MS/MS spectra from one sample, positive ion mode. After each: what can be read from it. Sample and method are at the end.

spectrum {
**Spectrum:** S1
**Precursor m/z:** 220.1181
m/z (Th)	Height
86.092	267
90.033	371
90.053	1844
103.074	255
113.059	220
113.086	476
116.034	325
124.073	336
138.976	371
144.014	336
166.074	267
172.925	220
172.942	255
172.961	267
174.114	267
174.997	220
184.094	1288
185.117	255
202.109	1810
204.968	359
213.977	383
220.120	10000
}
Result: The ion is C9H18NO5+. A better scan would help confirm this. tR 53 s.

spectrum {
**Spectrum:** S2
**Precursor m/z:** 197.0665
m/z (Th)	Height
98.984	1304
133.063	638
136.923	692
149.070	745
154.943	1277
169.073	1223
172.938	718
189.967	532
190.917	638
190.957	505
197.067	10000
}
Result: Ion formula probably C7H9N4O3+. tR 53 s.

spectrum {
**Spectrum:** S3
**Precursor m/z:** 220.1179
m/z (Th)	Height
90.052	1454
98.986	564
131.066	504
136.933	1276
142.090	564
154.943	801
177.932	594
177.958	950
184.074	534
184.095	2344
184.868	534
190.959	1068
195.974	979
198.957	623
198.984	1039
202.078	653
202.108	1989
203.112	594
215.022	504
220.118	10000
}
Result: C9H18NO5+; most likely C9H17NO5 as [M+H]+. No structure assigned. tR 54 s.

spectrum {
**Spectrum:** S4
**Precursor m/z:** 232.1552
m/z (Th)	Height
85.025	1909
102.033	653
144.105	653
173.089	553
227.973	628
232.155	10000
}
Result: Ion formula probably C11H22NO4+. tR 54 s.

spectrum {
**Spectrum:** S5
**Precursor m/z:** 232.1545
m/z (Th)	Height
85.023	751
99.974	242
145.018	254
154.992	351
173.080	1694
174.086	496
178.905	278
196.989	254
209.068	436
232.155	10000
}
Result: The ion is C11H22NO4+. tR 57 s.

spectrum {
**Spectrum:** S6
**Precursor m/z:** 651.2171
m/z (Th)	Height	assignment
164.921	1144
262.853	612
262.910	1144
303.872	505
334.115	638
337.108	10000
338.109	2632
339.100	558
339.992	798
362.867	558
392.988	692
394.979	612
453.932	479
457.947	479
474.891	638
476.437	638
516.934	612
524.021	558
526.987	505
532.893	984
549.969	479
569.134	479	C30H26NaO10+ (C6H10 lost)
}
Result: The ion is C36H36NaO10+. A better scan would help confirm this. Estimated probability 0.94. tR 72 s.

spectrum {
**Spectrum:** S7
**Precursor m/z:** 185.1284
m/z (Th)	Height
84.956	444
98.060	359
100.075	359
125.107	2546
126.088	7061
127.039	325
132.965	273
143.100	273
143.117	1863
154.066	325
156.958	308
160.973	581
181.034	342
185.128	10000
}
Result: The ion is C9H17N2O2+. A better scan would help confirm this. tR 72 s.

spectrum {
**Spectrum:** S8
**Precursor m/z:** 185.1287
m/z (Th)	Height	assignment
84.044	320	C4H6NO+
98.057	295
100.076	369	C5H10NO+ (C4H7NO lost)
125.104	1500
126.090	3481	C7H12NO+ (C2H5NO lost)
139.001	234
143.099	246
143.124	443
144.121	295
160.969	295
161.950	209
167.114	221
167.962	271
181.955	504
185.127	10000	precursor
}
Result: The ion is C9H17N2O2+. A better scan would help confirm this. Estimated probability 0.97. tR 74 s.
Possible structures for C9H16N2O2 [M+H]+ (probability): N-[3-(2-oxopyrrolidin-1-yl)propyl]acetamide, CC(=O)NCCCN1CCCC1=O (41%); other (59%)

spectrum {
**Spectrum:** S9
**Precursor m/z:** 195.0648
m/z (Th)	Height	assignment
121.024	1099
125.058	1863
125.962	522
135.041	316
153.053	10000	C8H9O3+ (C2H2O lost)
154.056	1136
154.939	466
171.962	484
172.964	354
188.929	372
190.960	447
195.066	3408	precursor
}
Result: Tentatively Vanillin acetate, COc1cc(C=O)ccc1OC(C)=O or a related isomer (C10H10O4, [M+H]+). A better scan would help confirm this. Estimated probability 0.65. tR 79 s.
Possible structures for C10H10O4 [M+H]+ (probability): Vanillin acetate, COc1cc(C=O)ccc1OC(C)=O (28%); other (72%)

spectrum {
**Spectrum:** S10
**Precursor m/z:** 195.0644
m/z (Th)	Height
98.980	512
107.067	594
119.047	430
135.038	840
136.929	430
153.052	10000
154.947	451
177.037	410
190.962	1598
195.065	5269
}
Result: Ion formula probably C10H11O4+. A better scan would help confirm this. Much of the strong signal is not assigned to this ion. tR 79 s.

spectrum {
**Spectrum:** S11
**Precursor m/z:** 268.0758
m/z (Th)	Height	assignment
84.960	1094
136.920	499
181.009	345
181.043	9922	C8H9N2OS+ (C3H5NO2 lost)
182.025	576	C8H8NO2S+ (C3H6N2O lost)
182.045	845
183.050	576
195.118	345
205.070	461
222.061	384
223.029	384
233.042	345
241.930	442
251.049	845	C11H11N2O3S+ (NH3 lost)
254.965	557
258.025	634
268.075	10000	precursor
}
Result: [M+H]+ of C11H13N3O3S; best candidate, uncertain: COc1ccc2nc(SCC(N)C(=O)O)[nH]c2c1. A better scan would help confirm this. Estimated probability 0.66. tR 90 s.
Possible structures for C11H13N3O3S [M+H]+ (probability): COc1ccc2nc(SCC(N)C(=O)O)[nH]c2c1 (66%); other (34%)

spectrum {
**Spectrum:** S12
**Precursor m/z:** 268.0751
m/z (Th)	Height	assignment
105.030	378
150.972	359
166.021	435
179.029	567	C8H7N2OS+ (C3H7NO2 lost)
181.043	10000	C8H9N2OS+ (C3H5NO2 lost)
182.043	1475
220.871	321
251.050	416	C11H11N2O3S+ (NH3 lost)
268.076	7163	precursor
}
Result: Likely COc1ccc2nc(SCC(N)C(=O)O)[nH]c2c1 (C11H13N3O3S, [M+H]+). Estimated probability 0.70. tR 91 s.
Possible structures for C11H13N3O3S [M+H]+ (probability): COc1ccc2nc(SCC(N)C(=O)O)[nH]c2c1 (70%); other (30%)

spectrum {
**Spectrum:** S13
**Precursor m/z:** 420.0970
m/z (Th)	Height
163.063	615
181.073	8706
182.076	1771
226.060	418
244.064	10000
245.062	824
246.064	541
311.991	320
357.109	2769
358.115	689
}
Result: Precursor loses C6H8O6 to 244.064. Formula: undetermined. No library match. tR 111 s.

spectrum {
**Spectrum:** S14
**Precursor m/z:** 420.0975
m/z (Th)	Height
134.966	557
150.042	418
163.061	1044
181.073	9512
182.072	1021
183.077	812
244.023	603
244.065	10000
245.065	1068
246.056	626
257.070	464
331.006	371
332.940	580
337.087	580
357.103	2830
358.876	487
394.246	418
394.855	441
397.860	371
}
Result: Precursor loses C6H8O6 to 244.065. Formula: undetermined. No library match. tR 113 s.

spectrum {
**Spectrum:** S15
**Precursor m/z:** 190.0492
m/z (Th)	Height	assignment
121.967	308
144.037	354
146.059	1400	C9H8NO+ (CO2 lost)
162.053	3616	C9H8NO2+ (CO lost)
163.050	246
163.072	461
164.056	385
172.038	923	C10H6NO2+ (H2O lost)
190.049	10000	precursor
}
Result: C10H8NO3+; most likely C10H7NO3 as [M+H]+. No structure assigned. Class: Quinolines and derivatives. A better scan would help confirm this. Estimated probability 0.92. tR 117 s.

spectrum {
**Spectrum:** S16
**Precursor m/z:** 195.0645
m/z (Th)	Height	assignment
89.052	400
115.935	442
119.049	400	C8H7O+ (C2H4O3 lost)
125.057	2463
133.092	463
135.035	632
135.083	590
149.064	526
151.074	442	C9H11O2+ (CO2 lost)
153.053	10000	C8H9O3+ (C2H2O lost)
154.049	337
154.062	442
154.938	695
168.019	695
188.997	652
190.963	484
195.066	2274	precursor
}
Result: Tentatively Vanillin acetate, COc1cc(C=O)ccc1OC(C)=O or a related isomer (C10H10O4, [M+H]+). A better scan would help confirm this. Estimated probability 0.56. tR 118 s.
Possible structures for C10H10O4 [M+H]+ (probability): Vanillin acetate, COc1cc(C=O)ccc1OC(C)=O (30%); (5-formyl-2-methoxyphenyl) acetate, COc1ccc(C=O)cc1OC(C)=O (8%); other (62%)

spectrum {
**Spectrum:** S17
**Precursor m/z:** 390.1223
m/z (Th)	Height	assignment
87.021	235
138.089	220
150.089	173
166.085	581	C9H12NO2+
167.088	235
182.063	196	C9H12NOS+
196.072	204
197.069	141
209.037	149
209.081	196
211.084	392
213.088	181
214.089	3845	C10H16NO2S+
215.094	793
216.084	141
216.118	314
225.126	188
242.047	133
245.022	165
327.103	141
377.334	141
390.123	10000	precursor
}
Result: C16H24NO8S+; most likely C16H24NO8S as [M]+. No structure assigned. A better scan would help confirm this. Estimated probability 0.71. tR 122 s.
Possible structures for C16H24NO8S [M]+ (probability): COc1cc(C=CC(=O)OCC[N+](C)(C)C)cc(OC)c1OS(=O)(=O)O (in silico) (12%); other (88%)

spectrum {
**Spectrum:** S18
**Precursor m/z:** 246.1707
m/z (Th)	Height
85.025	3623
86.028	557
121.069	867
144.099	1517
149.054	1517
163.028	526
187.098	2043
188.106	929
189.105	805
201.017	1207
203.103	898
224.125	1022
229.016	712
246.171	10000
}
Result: Ion formula probably C12H24NO4+. tR 126 s.

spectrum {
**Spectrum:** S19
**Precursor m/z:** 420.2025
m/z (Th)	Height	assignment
199.111	392	C14H15O+
200.112	55
201.128	425	C14H17O+
202.130	85
227.141	80	C16H19O+
244.170	1676	C16H22NO+
245.172	158
420.202	10000	precursor
}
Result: Tentatively O=C(O)C1OC(Oc2ccc3c(c2)C24CCCCC2C(C3)NCC4)C(O)C(O)C1O or a related isomer (C22H29NO7, [M+H]+). Estimated probability 0.68. tR 128 s.
Possible structures for C22H29NO7 [M+H]+ (probability): O=C(O)C1OC(Oc2ccc3c(c2)C24CCCCC2C(C3)NCC4)C(O)C(O)C1O (68%); O=C(O)C1OC(Oc2ccc3c(c2)C24CCNC(CC2)CC4CC3)C(O)C(O)C1O (4%); other (28%)

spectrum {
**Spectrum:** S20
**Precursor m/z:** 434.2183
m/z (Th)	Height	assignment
199.114	60
201.127	126	C14H17O+
258.186	1769	C17H24NO+
259.189	338
434.218	10000	precursor
}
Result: Tentatively dextrorphan O-glucuronide, CN1CCC23CCCCC2C1Cc1ccc(OC2OC(C(=O)O)C(O)C(O)C2O)cc13 or a related isomer (C23H31NO7, [M+H]+). Class: Morphinans. Estimated probability 0.68. tR 129 s.
Possible structures for C23H31NO7 [M+H]+ (probability): dextrorphan O-glucuronide, CN1CCC23CCCCC2C1Cc1ccc(OC2OC(C(=O)O)C(O)C(O)C2O)cc13 (68%); C[N+]1(C2OC(C(=O)[O-])C(O)C(O)C2O)CCC23CCCCC2C1Cc1ccc(O)cc13 (in silico) (3%); other (29%)

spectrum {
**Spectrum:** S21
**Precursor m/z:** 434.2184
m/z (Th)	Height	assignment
199.112	186	C14H15O+
201.124	79
258.186	2334	C17H24NO+
259.189	426
434.219	10000	precursor
}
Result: Tentatively dextrorphan O-glucuronide, CN1CCC23CCCCC2C1Cc1ccc(OC2OC(C(=O)O)C(O)C(O)C2O)cc13 or a related isomer (C23H31NO7, [M+H]+). Class: Morphinans. Estimated probability 0.68. tR 130 s.
Possible structures for C23H31NO7 [M+H]+ (probability): dextrorphan O-glucuronide, CN1CCC23CCCCC2C1Cc1ccc(OC2OC(C(=O)O)C(O)C(O)C2O)cc13 (68%); C[N+]1(C2OC(C(=O)[O-])C(O)C(O)C2O)CCC23CCCCC2C1Cc1ccc(O)cc13 (in silico) (3%); other (29%)

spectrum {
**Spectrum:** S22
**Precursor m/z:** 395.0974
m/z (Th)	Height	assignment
181.012	601
184.043	691
195.093	931
198.107	511
217.137	601
219.063	7085	C10H12NaO4+
219.990	721
221.058	540
224.033	660
231.099	721
254.018	571
257.053	1141
262.074	660
269.037	871
271.038	601
322.184	691
326.073	691
337.104	1351
352.338	511
353.025	511
372.054	781
395.096	10000	precursor
}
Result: C16H20NaO10+; most likely C16H20O10 as [M+Na]+. No structure assigned. A better scan would help confirm this. Estimated probability 0.72. tR 132 s.

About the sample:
Source: Homo sapiens
Mass spectrometer: maXis
Sample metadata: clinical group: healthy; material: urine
Data set: DrugMetabolism
